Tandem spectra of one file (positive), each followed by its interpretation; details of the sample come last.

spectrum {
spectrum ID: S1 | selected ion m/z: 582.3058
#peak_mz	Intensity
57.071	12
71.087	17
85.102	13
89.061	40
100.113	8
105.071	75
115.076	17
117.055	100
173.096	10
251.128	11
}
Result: Ranked ion formulas (unconfirmed): C33H44NO8+, score 0.52. Under C33H44NO8+: fragment formulas: 251.128 C14H19O4+, 173.096 C12H13O+, 117.055 C5H9O3+, 115.076 C6H11O2+, 105.071 C8H9+, 100.113 C6H14N+, 85.102 C6H13+, 71.087 C5H11+, 57.071 C4H9+. Observed at 14.4 min.

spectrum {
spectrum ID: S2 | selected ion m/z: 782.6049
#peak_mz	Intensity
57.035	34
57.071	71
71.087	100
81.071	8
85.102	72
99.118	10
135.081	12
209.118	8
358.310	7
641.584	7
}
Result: Ion formula probably C45H85NO7P+. Observed at 14.4 min.
Annotated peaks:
  57.035 = C3H5O+
  57.071 = C4H9+
  71.087 = C5H11+
  81.071 = C6H9+
  85.102 = C6H13+
  99.118 = C7H15+
  135.081 = C9H11O+
  209.118 = C12H17O3+
  358.310 = C24H40NO+

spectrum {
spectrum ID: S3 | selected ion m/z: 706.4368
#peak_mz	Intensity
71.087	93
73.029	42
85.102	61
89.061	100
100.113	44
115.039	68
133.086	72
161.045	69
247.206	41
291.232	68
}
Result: By mass alone: 133.086 C6H13O3+, 115.039 C5H7O3+, 100.113 C6H14N+, 89.061 C4H9O2+, 85.102 C6H13+, 73.029 C3H5O2+. Commonly read as 133.086 (polyethylene glycol unit), 89.061 (polyethylene glycol unit), though other structures fit. Observed at 14.4 min.

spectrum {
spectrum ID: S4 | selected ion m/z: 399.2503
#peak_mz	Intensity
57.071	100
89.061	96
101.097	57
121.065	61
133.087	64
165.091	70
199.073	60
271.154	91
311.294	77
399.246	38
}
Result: Likely Tri(butoxyethyl)phosphate, CCCCOCCOP(=O)(OCCOCCCC)OCCOCCCC or a close isomer (C18H39O7P, [M+H]+). Observed at 14.4 min.
Annotated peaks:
  57.071 = C4H9+
  89.061 = C4H9O2+
  101.097 = C6H13O+
  121.065 = C8H9O+
  133.087 = C6H13O3+
  165.091 = C10H13O2+
  199.073 = C6H16O5P+
Chance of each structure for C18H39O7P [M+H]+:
  Tri(butoxyethyl)phosphate, CCCCOCCOP(=O)(OCCOCCCC)OCCOCCCC: 0.48
  tris(2-butan-2-yloxyethyl) phosphate, CCC(C)OCCOP(=O)(OCCOC(C)CC)OCCOC(C)CC: 0.03
  something else: 0.49

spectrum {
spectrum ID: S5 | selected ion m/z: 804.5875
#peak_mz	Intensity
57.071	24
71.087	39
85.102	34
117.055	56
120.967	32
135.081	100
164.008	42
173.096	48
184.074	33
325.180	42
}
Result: Ion formula probably C45H84NNaO7P+. Another ion of the same compound would help confirm this. Observed at 14.4 min.
Annotated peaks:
  71.087 = C5H11+
  85.102 = C6H13+
  117.055 = C5H9O3+
  135.081 = C9H11O+
  164.008 = C2H8NNaO4P+
  173.096 = C12H13O+

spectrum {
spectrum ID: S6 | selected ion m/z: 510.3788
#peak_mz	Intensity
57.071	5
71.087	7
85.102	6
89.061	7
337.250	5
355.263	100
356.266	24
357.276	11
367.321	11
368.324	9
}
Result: C29H52NO6+; most likely C29H48O6 as [M+NH4]+. No structure assigned. Some main peaks are unassigned, so the spectrum may be mixed. Observed at 14.4 min.

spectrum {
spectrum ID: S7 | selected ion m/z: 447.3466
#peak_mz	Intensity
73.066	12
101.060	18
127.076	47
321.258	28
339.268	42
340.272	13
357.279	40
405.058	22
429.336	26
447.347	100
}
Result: Likely CCC(O)COC(=O)CCC(C)C1CCC2C3CCC4CC(O)CCC4(C)C3CC(O)C12C or a close isomer (C28H48O5, [M+H-H2O]+). Observed at 14.4 min.
Annotated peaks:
  73.066 = C4H9O+
  101.060 = C5H9O2+
  127.076 = C7H11O2+
  357.279 = C24H37O2+ loss of C4H10O2
  429.336 = C28H45O3+ loss of H2O
  447.347 = C28H47O4+ (precursor)
Chance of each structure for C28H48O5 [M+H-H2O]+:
  CCC(O)COC(=O)CCC(C)C1CCC2C3CCC4CC(O)CCC4(C)C3CC(O)C12C: 0.07
  CCC(CO)OC(=O)CCC(C)C1CCC2C3CCC4CC(O)CCC4(C)C3CC(O)C12C: 0.05
  CC(O)C(C)OC(=O)CCC(C)C1CCC2C3CCC4CC(O)CCC4(C)C3CC(O)C12C: 0.05
  something else: 0.83

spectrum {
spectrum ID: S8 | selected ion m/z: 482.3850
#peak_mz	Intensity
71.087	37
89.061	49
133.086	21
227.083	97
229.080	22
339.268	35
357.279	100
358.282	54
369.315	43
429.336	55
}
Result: Composition C28H52NO5+; not identified further. Observed at 14.5 min.

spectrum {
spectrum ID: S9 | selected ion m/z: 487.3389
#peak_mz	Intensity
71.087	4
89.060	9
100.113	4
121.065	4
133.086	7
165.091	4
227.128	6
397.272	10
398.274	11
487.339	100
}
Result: Composition C28H48NaO5+; not identified further. Likely class: Steroids and steroid derivatives. Another ion of the same compound would help confirm this. Observed at 14.5 min.
Annotated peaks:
  71.087 = C5H11+
  121.065 = C8H9O+
  165.091 = C10H13O2+
  227.128 = C12H19O4+
  397.272 = C24H38NaO3+ loss of C4H10O2
  487.339 = C28H48NaO5+ (precursor)

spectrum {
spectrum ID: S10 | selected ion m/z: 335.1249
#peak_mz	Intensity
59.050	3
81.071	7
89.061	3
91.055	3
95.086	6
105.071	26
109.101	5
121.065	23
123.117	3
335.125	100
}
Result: Likely Benzyl butyl phthalate, CCCCOC(=O)c1ccccc1C(=O)OCc1ccccc1 or a close isomer (C19H20O4, [M+Na]+). Another ion of the same compound would help confirm this. Observed at 14.5 min.
Annotated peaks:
  59.050 = C3H7O+
  81.071 = C6H9+
  91.055 = C7H7+
  95.086 = C7H11+
  105.071 = C8H9+
  109.101 = C8H13+
  121.065 = C8H9O+
  123.117 = C9H15+
  335.125 = C19H20NaO4+ (precursor)

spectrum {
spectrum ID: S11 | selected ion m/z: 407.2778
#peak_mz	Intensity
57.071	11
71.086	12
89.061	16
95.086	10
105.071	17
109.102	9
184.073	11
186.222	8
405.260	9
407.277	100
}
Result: By mass alone: 109.102 C8H13+, 105.071 C8H9+, 95.086 C7H11+, 89.061 C4H9O2+, 71.086 C5H11+. Commonly read as 89.061 (polyethylene glycol unit), though other structures fit. Observed at 14.5 min.

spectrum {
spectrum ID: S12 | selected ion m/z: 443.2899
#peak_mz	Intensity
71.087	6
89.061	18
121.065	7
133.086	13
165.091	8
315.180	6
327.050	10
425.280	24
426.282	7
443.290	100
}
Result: Ion formula probably C26H39N2O4+. Observed at 14.5 min.
Annotated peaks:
  71.087 = C5H11+
  121.065 = C8H9O+
  165.091 = C10H13O2+
  425.280 = C26H37N2O3+ loss of H2O
  443.290 = C26H39N2O4+ (precursor)

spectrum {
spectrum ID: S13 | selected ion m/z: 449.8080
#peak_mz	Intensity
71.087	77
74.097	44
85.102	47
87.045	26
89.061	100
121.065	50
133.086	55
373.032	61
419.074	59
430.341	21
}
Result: By mass alone: 133.086 C6H13O3+, 121.065 C8H9O+, 89.061 C4H9O2+, 87.045 C4H7O2+, 85.102 C6H13+, 71.087 C5H11+. Commonly read as 133.086 (polyethylene glycol unit), 89.061 (polyethylene glycol unit), though other structures fit. Observed at 14.5 min.

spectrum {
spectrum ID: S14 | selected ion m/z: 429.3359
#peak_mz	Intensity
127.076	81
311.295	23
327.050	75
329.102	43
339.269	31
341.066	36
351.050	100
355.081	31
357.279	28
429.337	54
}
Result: Ion formula probably C28H45O3+. Some main peaks are unassigned, so the spectrum may be mixed. Observed at 14.5 min.

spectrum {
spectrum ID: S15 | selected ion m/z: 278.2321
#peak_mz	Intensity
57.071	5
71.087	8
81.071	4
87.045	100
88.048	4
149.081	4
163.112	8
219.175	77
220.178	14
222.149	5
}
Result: Ion formula probably C14H32NO4+. Another ion of the same compound would help confirm this. Observed at 14.5 min.
Annotated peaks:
  57.071 = C4H9+
  71.087 = C5H11+
  87.045 = C4H7O2+ loss of C10H25NO2
  149.081 = C6H13O4+ loss of C8H19N

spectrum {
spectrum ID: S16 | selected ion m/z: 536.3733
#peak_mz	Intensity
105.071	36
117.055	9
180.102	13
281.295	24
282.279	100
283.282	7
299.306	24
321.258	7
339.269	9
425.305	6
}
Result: Ion formula probably C34H50NO4+. Another ion of the same compound would help confirm this. Observed at 14.5 min.
Annotated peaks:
  105.071 = C8H9+
  117.055 = C5H9O3+
  180.102 = C10H14NO2+
  282.279 = C18H36NO+
  321.258 = C24H33+
  339.269 = C24H35O+ loss of C10H15NO3
  425.305 = C28H41O3+ loss of C6H9NO

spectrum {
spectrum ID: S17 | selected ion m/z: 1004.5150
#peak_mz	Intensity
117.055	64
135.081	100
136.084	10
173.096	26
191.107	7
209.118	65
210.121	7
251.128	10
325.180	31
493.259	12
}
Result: By mass alone: 135.081 C9H11O+, 117.055 C5H9O3+. Observed at 14.5 min.

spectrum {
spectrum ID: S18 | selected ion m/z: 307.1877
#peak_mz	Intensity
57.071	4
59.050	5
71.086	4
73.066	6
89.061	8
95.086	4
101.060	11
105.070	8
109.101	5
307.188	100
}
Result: C16H28NaO4+; most likely C16H28O4 as [M+Na]+. No structure assigned. Another ion of the same compound would help confirm this. Observed at 14.5 min.
Annotated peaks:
  57.071 = C4H9+
  59.050 = C3H7O+
  71.086 = C5H11+
  73.066 = C4H9O+
  95.086 = C7H11+
  101.060 = C5H9O2+
  105.070 = C8H9+
  109.101 = C8H13+ loss of C8H15NaO4
  307.188 = C16H28NaO4+ (precursor)

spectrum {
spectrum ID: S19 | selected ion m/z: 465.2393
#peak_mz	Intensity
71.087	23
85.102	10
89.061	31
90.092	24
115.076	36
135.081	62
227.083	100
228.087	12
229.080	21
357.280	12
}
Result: Tentatively CCCCOCC(O)COc1ccc(C(C)(C)c2ccc(OCC(O)CCl)c(C)c2)cc1 or a related isomer (C26H37ClO5, [M+H]+). Observed at 14.5 min.
Annotated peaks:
  71.087 = C5H11+
  85.102 = C6H13+
  115.076 = C6H11O2+
  135.081 = C9H11O+
  227.083 = C12H16ClO2+
  357.280 = C24H37O2+ loss of C2HClO3

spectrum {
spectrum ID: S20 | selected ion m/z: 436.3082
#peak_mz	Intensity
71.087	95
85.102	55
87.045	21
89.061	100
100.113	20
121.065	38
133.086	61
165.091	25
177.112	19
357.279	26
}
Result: By mass alone: 133.086 C6H13O3+, 121.065 C8H9O+, 100.113 C6H14N+, 89.061 C4H9O2+, 87.045 C4H7O2+, 85.102 C6H13+, 71.087 C5H11+. Commonly read as 133.086 (polyethylene glycol unit), 89.061 (polyethylene glycol unit), though other structures fit. Ranked ion formulas (unconfirmed): C22H46NO5S+, score 0.42. Observed at 14.5 min.

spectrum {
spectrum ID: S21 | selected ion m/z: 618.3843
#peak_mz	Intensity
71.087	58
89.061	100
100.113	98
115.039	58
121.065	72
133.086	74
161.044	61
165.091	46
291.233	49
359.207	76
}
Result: Ion formula probably C31H56NO11+. Observed at 14.5 min.
Annotated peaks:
  71.087 = C5H11+
  89.061 = C4H9O2+
  115.039 = C5H7O3+
  121.065 = C8H9O+
  133.086 = C6H13O3+
  161.044 = C6H9O5+
  165.091 = C10H13O2+
  291.233 = C19H31O2+
  359.207 = C18H31O7+

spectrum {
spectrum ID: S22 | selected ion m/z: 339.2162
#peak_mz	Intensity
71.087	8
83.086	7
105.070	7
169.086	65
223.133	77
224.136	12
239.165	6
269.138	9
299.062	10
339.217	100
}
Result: C19H31O5+; most likely C19H30O5 as [M+H]+. No structure assigned. Observed at 14.5 min.
Annotated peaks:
  71.087 = C5H11+
  83.086 = C6H11+
  105.070 = C8H9+
  169.086 = C9H13O3+ loss of C10H18O2
  223.133 = C13H19O3+ loss of C6H12O2
  239.165 = C14H23O3+ loss of C5H8O2
  269.138 = C14H21O5+ loss of C5H10
  339.217 = C19H31O5+ (precursor)

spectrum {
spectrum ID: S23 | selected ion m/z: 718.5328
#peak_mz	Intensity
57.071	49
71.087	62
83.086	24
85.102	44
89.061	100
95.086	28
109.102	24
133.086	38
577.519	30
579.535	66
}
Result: By mass alone: 133.086 C6H13O3+, 109.102 C8H13+, 95.086 C7H11+, 89.061 C4H9O2+, 85.102 C6H13+, 83.086 C6H11+, 71.087 C5H11+. Commonly read as 133.086 (polyethylene glycol unit), 89.061 (polyethylene glycol unit), though other structures fit. Observed at 14.5 min.

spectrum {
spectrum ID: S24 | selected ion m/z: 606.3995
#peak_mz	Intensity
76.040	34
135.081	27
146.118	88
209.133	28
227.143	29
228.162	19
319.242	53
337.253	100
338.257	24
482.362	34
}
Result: Ion formula probably C34H56NO8+. Observed at 14.5 min.
Annotated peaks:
  76.040 = C2H6NO2+
  135.081 = C9H11O+
  146.118 = C7H16NO2+
  209.133 = C16H17+
  227.143 = C16H19O+
  319.242 = C24H31+
  337.253 = C24H33O+
  482.362 = C31H48NO3+ loss of C3H8O5

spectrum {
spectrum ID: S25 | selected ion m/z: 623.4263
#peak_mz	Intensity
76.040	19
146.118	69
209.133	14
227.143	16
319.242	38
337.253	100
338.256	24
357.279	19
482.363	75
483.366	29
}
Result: Ion formula probably C34H59N2O8+. Observed at 14.5 min.
Annotated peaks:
  76.040 = C2H6NO2+
  146.118 = C7H16NO2+
  209.133 = C16H17+
  227.143 = C16H19O+
  319.242 = C24H31+
  337.253 = C24H33O+
  357.279 = C24H37O2+
  482.363 = C31H48NO3+ loss of C3H11NO5

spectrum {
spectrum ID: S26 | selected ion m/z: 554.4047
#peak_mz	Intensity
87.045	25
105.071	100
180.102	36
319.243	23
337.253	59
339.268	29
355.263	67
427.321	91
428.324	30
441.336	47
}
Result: Ion formula probably C31H56NO7+. Observed at 14.6 min.
Annotated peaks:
  87.045 = C4H7O2+
  105.071 = C8H9+
  180.102 = C10H14NO2+
  427.321 = C28H43O3+ loss of C3H13NO4
  441.336 = C29H45O3+ loss of C2H11NO4

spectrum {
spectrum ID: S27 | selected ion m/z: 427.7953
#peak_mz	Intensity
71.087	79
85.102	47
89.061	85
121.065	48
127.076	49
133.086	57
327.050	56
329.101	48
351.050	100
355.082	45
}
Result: By mass alone: 133.086 C6H13O3+, 127.076 C7H11O2+, 121.065 C8H9O+, 89.061 C4H9O2+, 85.102 C6H13+, 71.087 C5H11+. Commonly read as 133.086 (polyethylene glycol unit), 89.061 (polyethylene glycol unit), though other structures fit. Observed at 14.6 min.

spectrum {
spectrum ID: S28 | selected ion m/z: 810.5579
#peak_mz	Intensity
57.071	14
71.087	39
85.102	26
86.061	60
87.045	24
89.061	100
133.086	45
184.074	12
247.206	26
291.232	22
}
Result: Ion formula probably C41H80NO14+. This scan alone may not settle the call. Observed at 14.6 min.
Annotated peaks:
  71.087 = C5H11+
  85.102 = C6H13+
  87.045 = C4H7O2+
  89.061 = C4H9O2+
  133.086 = C6H13O3+
  184.074 = C9H12O4+•
  247.206 = C17H27O+
  291.232 = C19H31O2+

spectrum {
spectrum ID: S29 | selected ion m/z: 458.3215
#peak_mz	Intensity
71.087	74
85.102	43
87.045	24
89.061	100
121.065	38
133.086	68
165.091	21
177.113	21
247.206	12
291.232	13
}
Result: By mass alone: 133.086 C6H13O3+, 121.065 C8H9O+, 89.061 C4H9O2+, 87.045 C4H7O2+, 85.102 C6H13+. Commonly read as 133.086 (polyethylene glycol unit), 89.061 (polyethylene glycol unit), though other structures fit. Observed at 14.6 min.

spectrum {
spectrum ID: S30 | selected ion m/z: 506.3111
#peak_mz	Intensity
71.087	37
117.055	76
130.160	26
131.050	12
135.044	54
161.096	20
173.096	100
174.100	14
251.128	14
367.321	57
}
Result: Ranked ion formulas (unconfirmed): C28H44NO7+, score 0.81. Under C28H44NO7+: peaks explained: 251.128 C14H19O4+, 173.096 C12H13O+, 161.096 C11H13O+, 135.044 C8H7O2+, 131.050 C9H7O+, 130.160 C8H20N+, 117.055 C5H9O3+, 71.087 C5H11+. Observed at 14.6 min.

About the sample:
Source: Fusarium fujikuroi
MS platform: Q Exactive
Run details: medium: low-nitrogen ICI medium (6 mM NH4NO3); material: culture extract; treatment: conditioned medium of R. solanacearum GMI1000 (ralsolamycin producer)
Dataset: Fusarium
Tags: Co-Culture 10% ICI 100% ICI
Repository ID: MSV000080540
